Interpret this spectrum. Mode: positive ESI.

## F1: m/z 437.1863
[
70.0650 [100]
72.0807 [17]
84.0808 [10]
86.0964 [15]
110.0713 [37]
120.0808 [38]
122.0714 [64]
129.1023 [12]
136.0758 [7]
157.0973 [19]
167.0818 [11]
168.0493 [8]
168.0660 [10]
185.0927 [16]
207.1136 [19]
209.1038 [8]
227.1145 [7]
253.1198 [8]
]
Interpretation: By mass alone: 168.0660 C8H10NO3+, 167.0818 C8H11N2O2+, 157.0973 C7H13N2O2+, 136.0758 C8H10NO+, 129.1023 C6H13N2O+, 122.0714 C6H8N3+, 120.0808 C8H10N+, 110.0713 C5H8N3+, 86.0964 C5H12N+, 84.0808 C5H10N+, 72.0807 C4H10N+, 70.0650 C4H8N+. Formula candidates: C20H29N4O5S+ (score 0.14, explains 97%). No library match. Observed at 150 s.

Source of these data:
Source: Escherichia coli
Instrument: Orbitrap ID-X
Extract: XAD resin
Method: Orbitrap ID-X LC-MS/MS
Data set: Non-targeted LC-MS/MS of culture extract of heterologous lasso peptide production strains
